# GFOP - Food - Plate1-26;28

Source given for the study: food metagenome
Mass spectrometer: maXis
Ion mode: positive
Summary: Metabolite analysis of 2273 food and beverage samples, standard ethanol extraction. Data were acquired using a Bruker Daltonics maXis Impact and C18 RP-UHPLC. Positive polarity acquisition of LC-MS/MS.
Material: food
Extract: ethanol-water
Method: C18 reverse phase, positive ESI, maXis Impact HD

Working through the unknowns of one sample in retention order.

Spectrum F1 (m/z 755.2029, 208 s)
450.1108 6
449.1078 23 C21H21O11+
288.0570 16
287.0547 100 C15H11O6+
187.0597 4
145.0480 6 C6H9O4+
127.0389 12 C6H7O3+
Result: [M+H]+ of C33H38O20; probably CC(O)(CC(=O)O)CC(=O)OCC1OC(Oc2c(-c3ccc(O)cc3)oc3cc(OC4OC(CO)C(O)C(O)C4O)cc(O)c3c2=O)C(O)C(O)C1O or a near isomer. Estimated probability 0.89.

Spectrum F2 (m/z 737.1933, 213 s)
433.1122 33 C21H21O10+
288.0583 8
287.0544 44 C15H11O6+
272.0617 8
271.0595 100 C15H11O5+
127.0379 4 C6H7O3+
Result: Ion formula probably C33H37O19+. This ion alone may not settle the call. Estimated probability 0.73.

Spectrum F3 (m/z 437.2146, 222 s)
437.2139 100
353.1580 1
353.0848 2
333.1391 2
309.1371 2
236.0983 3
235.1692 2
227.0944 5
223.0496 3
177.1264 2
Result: Ion formula C21H34NaO8+; adduct and structure open. This ion alone may not settle the call.

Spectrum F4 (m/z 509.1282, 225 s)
349.0987 8
348.0987 14
347.0948 100 C14H19O10+
345.0781 14 C14H17O10+
285.0940 8 C13H17O7+
203.0335 43 C11H7O4+
163.0745 21 C10H11O2+
132.0522 8
131.0486 49 C9H7O+
103.0389 8 C4H7O3+
Result: Ion formula probably C23H25O13+. Estimated probability 0.64.

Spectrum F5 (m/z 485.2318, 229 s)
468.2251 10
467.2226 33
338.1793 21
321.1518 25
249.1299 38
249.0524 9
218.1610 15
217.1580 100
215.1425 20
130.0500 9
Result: By mass alone: 130.0500 C5H8NO3+. No confident formula. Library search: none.

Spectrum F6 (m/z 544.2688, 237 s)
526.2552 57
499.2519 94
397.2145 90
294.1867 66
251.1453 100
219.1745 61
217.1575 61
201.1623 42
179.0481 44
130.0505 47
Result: Losses from the precursor: H2O to 526.2552. No confident formula. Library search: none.

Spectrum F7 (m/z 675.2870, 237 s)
675.2899 100 C32H43N4O12+ precursor
308.1804 4
307.1755 23
290.1493 9 C15H20N3O3+
208.0665 4
207.0648 45
178.0567 7
177.0542 53 C10H9O3+
131.1274 6
114.1028 5 C5H12N3+
Result: Ion C32H43N4O12+, likely [M+H]+ of C32H42N4O12; structure open. Estimated probability 0.90.
Structure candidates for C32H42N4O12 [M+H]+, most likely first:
  COc1cc(C=CC(=O)NCCCCNC(=N)N)ccc1OC1OC(COC(=O)C=Cc2cc(OC)c(O)c(OC)c2)C(O)C(O)C1O (in silico) (13%)
  none of these (87%)

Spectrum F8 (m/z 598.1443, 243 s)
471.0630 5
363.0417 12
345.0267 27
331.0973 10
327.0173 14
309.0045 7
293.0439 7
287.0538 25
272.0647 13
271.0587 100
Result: Ranked ion formulas (unconfirmed): C28H30ClNNaO10+ (score 0.16, explains 100%). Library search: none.

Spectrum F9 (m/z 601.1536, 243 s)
601.1528 100 C27H30NaO14+ precursor
387.0363 8
363.0381 12
346.0300 9
345.0260 25 C7H14NaO14+
331.0977 27 C12H20NaO9+
327.0167 11
293.0410 18 C15H10NaO5+
272.0613 18
271.0588 87 C15H11O5+
Result: Ion C27H30NaO14+, likely [M+Na]+ of C27H30O14; structure open. Estimated probability 0.92.
Structure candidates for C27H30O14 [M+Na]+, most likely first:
  CC1OC(OCC2OC(Oc3ccc(-c4coc5cc(O)cc(O)c5c4=O)cc3)C(O)C(O)C2O)C(O)C(O)C1O (6%)
  CC1OC(OC2C(Oc3ccc(-c4coc5cc(O)cc(O)c5c4=O)cc3)OC(CO)C(O)C2O)C(O)C(O)C1O (5%)
  none of these (89%)

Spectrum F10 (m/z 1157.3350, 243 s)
580.1729 8
579.1708 26
272.0640 16
271.0594 100 C15H11O5+
Result: Ion formula probably C54H61O28+. Estimated probability 0.78.
Structure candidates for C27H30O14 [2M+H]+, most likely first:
  Isorhoifolin, CC1OC(OCC2OC(Oc3cc(O)c4c(=O)cc(-c5ccc(O)cc5)oc4c3)C(O)C(O)C2O)C(O)C(O)C1O (16%)
  Spherobioside, CC1OC(OCC2OC(Oc3cc(O)c4c(=O)c(-c5ccc(O)cc5)coc4c3)C(O)C(O)C2O)C(O)C(O)C1O (3%)
  none of these (81%)

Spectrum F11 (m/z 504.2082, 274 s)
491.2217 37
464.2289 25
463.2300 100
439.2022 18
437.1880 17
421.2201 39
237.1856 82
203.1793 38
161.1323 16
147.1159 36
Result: By mass alone: 161.1323 C12H17+, 147.1159 C11H15+. No confident formula. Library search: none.

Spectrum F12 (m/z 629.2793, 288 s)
383.6761 11
291.0688 8 C11H15O9+
238.1873 23
237.1845 100 C15H25O2+
231.0521 11
219.1771 15
187.0581 13 C8H11O5+
179.1435 6 C12H19O+
127.0382 54 C6H7O3+
109.0275 13 C6H5O2+
Result: Ion C30H45O14+, likely [M+H]+ of C30H44O14; structure open. Estimated probability 0.84.

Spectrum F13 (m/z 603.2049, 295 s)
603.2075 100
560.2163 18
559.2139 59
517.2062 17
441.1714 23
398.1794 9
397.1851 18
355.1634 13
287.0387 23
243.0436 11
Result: Losses from the precursor: CO2 to 559.2139, C3H2O3 to 517.2062. Ranked ion formulas (unconfirmed): C34H37O6P2+ (score 0.15, explains 86%). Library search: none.

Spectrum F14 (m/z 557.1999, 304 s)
557.1960 39 C27H34NaO11+ precursor
388.1710 10
356.1826 19 C18H28O7+•
355.1742 12 C18H27O7+
339.1791 6 C18H27O6+
219.0525 5
202.0416 10
201.0361 100 C6H10NaO6+
185.0406 16 C6H10NaO5+
Result: Ion formula probably C27H34NaO11+. Estimated probability 0.62.
Structure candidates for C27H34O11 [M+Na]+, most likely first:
  CC(=CCOc1c2ccoc2cc2oc(=O)ccc12)CCC(OC1OC(CO)C(O)C(O)C1O)C(C)(C)O (11%)
  none of these (89%)

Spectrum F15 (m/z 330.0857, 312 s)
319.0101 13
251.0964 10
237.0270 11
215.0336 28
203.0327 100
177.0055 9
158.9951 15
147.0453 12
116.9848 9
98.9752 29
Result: No confident formula. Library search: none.
